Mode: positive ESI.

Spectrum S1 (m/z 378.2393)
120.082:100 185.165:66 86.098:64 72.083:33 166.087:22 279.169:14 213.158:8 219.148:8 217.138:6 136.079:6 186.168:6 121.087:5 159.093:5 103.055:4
[M+H]+ of C20H31N3O4; a weak lead is Val-Ile-Phe, CCC(C)C(NC(=O)C(N)C(C)C)C(=O)NC(Cc1ccccc1)C(=O)O or something close to it. (p = 0.52). RT 234 s.
Peaks:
103.055 = C8H7+
120.082 = C8H10N+
159.093 = C10H11N2+
166.087 = C9H12NO2+
185.165 = C10H21N2O+
Structure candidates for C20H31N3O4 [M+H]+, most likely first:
Val-Leu-Phe, CC(C)CC(NC(=O)C(N)C(C)C)C(=O)NC(Cc1ccccc1)C(=O)O: 19%
Val-Ile-Phe, CCC(C)C(NC(=O)C(N)C(C)C)C(=O)NC(Cc1ccccc1)C(=O)O: 8%
not listed: 73%

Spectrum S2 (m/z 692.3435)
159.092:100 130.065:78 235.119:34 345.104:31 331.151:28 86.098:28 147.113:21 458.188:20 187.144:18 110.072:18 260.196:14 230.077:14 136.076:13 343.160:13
Small ions: 159.092 C10H11N2+, 147.113 C6H15N2O2+, 136.076 C8H10NO+, 130.065 C9H8N+, 110.072 C5H8N3+. Formula: undetermined. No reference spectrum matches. RT 256 s.

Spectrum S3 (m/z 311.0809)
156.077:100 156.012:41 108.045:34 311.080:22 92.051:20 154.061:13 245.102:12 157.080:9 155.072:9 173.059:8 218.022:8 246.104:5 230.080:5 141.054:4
Likely Sulfadimethoxine, COc1cc(NS(=O)(=O)c2ccc(N)cc2)nc(OC)n1 (C12H14N4O4S, [M+H]+). Class: Benzene and substituted derivatives. (p = 0.79). RT 257 s.
Peaks:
108.045 = C6H6NO+
154.061 = C6H8N3O2+
156.012 = C6H6NO2S+
156.077 = C6H10N3O2+
311.080 = C12H15N4O4S+ precursor
Structure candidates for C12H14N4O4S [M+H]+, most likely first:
Sulfadimethoxine, COc1cc(NS(=O)(=O)c2ccc(N)cc2)nc(OC)n1: 79%
sulphamoprine, COc1cc(OC)nc(NS(=O)(=O)c2ccc(N)cc2)n1: 9%
Sulfadoxine, COc1ncnc(NS(=O)(=O)c2ccc(N)cc2)c1OC: 5%
not listed: 7%

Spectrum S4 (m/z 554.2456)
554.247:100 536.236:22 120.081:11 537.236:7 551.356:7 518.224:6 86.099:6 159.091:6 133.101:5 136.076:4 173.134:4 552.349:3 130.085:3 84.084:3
Mass differences fit H2O to 536.236. Small ions: 133.101 C10H13+, 120.081 C8H10N+. Formula: undetermined. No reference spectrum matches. RT 268 s.

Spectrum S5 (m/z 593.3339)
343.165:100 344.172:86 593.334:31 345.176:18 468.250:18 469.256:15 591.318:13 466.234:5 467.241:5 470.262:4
C33H45N4O6+; most likely C33H44N4O6 as [M+H]+. No structure assigned. RT 269 s.

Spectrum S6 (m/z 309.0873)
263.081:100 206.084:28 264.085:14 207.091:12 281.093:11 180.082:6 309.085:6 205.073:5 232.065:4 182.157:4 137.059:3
Composition C17H13N2O4+; not identified further. RT 269 s.

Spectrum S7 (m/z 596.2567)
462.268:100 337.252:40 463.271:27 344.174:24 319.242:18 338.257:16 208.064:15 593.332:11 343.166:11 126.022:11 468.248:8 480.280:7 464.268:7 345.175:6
Composition C26H46NO10S2+; not identified further. RT 277 s.

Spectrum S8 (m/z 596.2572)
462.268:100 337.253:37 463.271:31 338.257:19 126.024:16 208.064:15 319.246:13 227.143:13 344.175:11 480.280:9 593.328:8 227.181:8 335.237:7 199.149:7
[M+H]+ of C26H45NO10S2; a weak lead is 3-Sulfocholyltaurine, CC(CCC(=O)NCCS(=O)(=O)O)C1CCC2C3C(O)CC4CC(OS(=O)(=O)O)CCC4(C)C3CC(O)C12C or something close to it. (p = 0.52). RT 279 s.
Peaks:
199.149 = C15H19+
208.064 = C7H14NO4S+
227.143 = C16H19O+
319.246 = C21H35S+
337.253 = C24H33O+
344.175 = C13H30NO7S+
Structure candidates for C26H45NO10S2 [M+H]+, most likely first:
3-Sulfocholyltaurine, CC(CCC(=O)NCCS(=O)(=O)O)C1CCC2C3C(O)CC4CC(OS(=O)(=O)O)CCC4(C)C3CC(O)C12C: 42%
CC(CCC(=O)NCCS(=O)(=O)O)C1CCC2C3C(OS(=O)(=O)O)CC4CC(O)CCC4(C)C3CC(O)C12C: 6%
not listed: 52%

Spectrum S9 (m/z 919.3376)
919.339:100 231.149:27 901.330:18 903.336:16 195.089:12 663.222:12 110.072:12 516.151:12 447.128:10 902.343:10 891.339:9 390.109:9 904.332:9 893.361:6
Mass differences fit H2O to 901.330. Small ions: 110.072 C5H8N3+. Formula: undetermined. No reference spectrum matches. RT 291 s.

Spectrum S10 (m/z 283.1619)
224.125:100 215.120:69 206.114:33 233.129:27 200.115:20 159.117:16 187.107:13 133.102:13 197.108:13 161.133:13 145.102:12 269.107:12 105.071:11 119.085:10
Formula: undetermined. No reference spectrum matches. RT 310 s.

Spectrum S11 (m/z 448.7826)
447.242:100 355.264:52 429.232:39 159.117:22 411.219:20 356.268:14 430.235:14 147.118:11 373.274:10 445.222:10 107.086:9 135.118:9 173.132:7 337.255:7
Small ions: 159.117 C12H15+, 147.118 C11H15+, 135.118 C10H15+, 107.086 C8H11+. Formula: undetermined. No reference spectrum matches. RT 312 s.

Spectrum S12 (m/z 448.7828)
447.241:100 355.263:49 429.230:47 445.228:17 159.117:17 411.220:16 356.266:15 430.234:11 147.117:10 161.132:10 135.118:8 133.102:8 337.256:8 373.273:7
Small ions: 159.117 C12H15+, 147.117 C11H15+, 133.102 C10H13+. Formula: undetermined. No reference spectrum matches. RT 313 s.

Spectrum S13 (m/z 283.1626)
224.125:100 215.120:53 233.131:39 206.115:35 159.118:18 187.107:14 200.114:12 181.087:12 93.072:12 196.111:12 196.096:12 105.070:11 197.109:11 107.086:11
Formula: undetermined. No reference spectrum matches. RT 315 s.

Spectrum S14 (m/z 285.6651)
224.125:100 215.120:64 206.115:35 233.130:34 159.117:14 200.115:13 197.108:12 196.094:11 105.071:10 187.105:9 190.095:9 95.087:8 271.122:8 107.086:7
Formula: undetermined. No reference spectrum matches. RT 315 s.

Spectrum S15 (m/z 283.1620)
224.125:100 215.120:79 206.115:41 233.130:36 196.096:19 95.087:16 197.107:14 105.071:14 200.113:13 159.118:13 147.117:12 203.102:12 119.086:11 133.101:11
Formula: undetermined. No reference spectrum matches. RT 317 s.

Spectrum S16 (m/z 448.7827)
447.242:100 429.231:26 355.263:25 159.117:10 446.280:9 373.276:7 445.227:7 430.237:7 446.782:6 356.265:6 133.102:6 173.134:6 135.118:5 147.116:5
Small ions: 173.134 C13H17+, 159.117 C12H15+, 135.118 C10H15+, 133.102 C10H13+. Formula: undetermined. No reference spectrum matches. RT 318 s.

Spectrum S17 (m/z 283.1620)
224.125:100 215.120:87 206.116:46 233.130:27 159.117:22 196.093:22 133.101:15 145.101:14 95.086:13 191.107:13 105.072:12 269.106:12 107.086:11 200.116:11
Small ions: 95.086 C7H11+. Formula: undetermined. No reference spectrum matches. RT 319 s.

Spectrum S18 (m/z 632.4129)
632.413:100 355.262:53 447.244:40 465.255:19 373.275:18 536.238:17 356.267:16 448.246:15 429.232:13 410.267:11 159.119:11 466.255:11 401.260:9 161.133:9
Small ions: 161.133 C12H17+. Formula: undetermined. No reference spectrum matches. RT 320 s.

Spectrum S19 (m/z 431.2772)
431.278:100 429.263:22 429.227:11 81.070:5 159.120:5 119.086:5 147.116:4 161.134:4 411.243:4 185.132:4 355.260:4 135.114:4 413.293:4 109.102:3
Tentative composition C24H40NaO5+. RT 321 s.

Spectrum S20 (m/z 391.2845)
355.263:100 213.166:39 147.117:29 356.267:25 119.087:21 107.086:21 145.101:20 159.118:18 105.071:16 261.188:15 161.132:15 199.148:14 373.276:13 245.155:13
Composition C24H39O4+; not identified further. RT 333 s.

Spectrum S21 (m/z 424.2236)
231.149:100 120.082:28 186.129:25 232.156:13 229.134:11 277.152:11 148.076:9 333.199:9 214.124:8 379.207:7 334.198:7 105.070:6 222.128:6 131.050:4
C24H30N3O4+; most likely C24H29N3O4 as [M+H]+. No structure assigned. Class: Carboxylic acids and derivatives. This scan alone may not settle the call. (p = 0.72). RT 349 s.
Peaks:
105.070 = C8H9+
120.082 = C8H10N+
148.076 = C9H10NO+
186.129 = C13H16N+
214.124 = C14H16NO+
222.128 = C16H16N+
229.134 = C14H17N2O+
231.149 = C14H19N2O+

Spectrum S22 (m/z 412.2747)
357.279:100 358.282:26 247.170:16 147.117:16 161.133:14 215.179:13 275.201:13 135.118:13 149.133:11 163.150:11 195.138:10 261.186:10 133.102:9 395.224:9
Small ions: 161.133 C12H17+, 149.133 C11H17+, 147.117 C11H15+, 135.118 C10H15+, 133.102 C10H13+. Formula: undetermined. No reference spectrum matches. RT 379 s.

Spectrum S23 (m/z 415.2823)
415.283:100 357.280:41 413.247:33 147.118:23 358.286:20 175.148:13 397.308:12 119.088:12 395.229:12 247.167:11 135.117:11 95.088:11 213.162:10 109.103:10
Likely Deoxycholic acid, CC(CCC(=O)O)C1CCC2C3CCC4CC(O)CCC4(C)C3CC(O)C12C or a close isomer (C24H40O4, [M+Na]+). Class: Steroids and steroid derivatives. This scan alone may not settle the call. (p = 0.88). RT 384 s.
Peaks:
109.103 = C8H13+
135.117 = C10H15+
147.118 = C11H15+
175.148 = C13H19+
247.167 = C14H24NaO2+
357.280 = C24H37O2+ loss of H3NaO2
415.283 = C24H40NaO4+ precursor
Structure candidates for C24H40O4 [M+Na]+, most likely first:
Deoxycholic acid, CC(CCC(=O)O)C1CCC2C3CCC4CC(O)CCC4(C)C3CC(O)C12C: 41%
CC(CCC(=O)O)C1CCC2C3CCC4CC(O)CCC4(C)C3C(O)CC12C: 5%
ChenoDeoxyCholic acid, CC(CCC(=O)O)C1CCC2C3C(O)CC4CC(O)CCC4(C)C3CCC12C: 5%
CC(CCC(=O)O)C1CC(O)C2C3CCC4CC(O)CCC4(C)C3CCC12C: 3%
Avideoxycholic acid, CC(CCC(=O)O)C1C(O)CC2C3CCC4CC(O)CCC4(C)C3CCC21C: 3%
not listed: 43%

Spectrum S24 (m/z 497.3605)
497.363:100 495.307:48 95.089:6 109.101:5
Tentative composition C32H49O4+. This scan alone may not settle the call. RT 403 s.

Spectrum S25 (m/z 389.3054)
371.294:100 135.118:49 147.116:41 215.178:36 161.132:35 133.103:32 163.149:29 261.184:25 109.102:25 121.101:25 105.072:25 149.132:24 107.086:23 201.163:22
Composition C25H41O3+; not identified further. This scan alone may not settle the call. RT 436 s.

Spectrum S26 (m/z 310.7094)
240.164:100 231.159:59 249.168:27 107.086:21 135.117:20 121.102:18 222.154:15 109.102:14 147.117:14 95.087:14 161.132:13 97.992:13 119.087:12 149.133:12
Small ions: 107.086 C8H11+. Formula: undetermined. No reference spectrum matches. RT 452 s.

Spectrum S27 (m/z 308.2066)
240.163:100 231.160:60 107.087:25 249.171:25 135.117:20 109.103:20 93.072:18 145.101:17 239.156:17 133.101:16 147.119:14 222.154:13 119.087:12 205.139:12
Formula: undetermined. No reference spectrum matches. RT 454 s.

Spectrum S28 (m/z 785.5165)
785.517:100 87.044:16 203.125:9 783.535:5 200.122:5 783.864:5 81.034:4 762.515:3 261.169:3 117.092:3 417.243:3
Small ions: 87.044 C4H7O2+, 81.034 C5H5O+. Formula: undetermined. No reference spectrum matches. RT 611 s.

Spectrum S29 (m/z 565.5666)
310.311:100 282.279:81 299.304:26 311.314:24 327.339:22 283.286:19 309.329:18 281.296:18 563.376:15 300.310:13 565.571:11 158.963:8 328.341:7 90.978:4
Tentative composition C36H73N2O2+. This spectrum alone may not be enough to confirm it. RT 620 s.

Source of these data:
Species: Mus musculus
Mass spectrometer: maXis
Preparation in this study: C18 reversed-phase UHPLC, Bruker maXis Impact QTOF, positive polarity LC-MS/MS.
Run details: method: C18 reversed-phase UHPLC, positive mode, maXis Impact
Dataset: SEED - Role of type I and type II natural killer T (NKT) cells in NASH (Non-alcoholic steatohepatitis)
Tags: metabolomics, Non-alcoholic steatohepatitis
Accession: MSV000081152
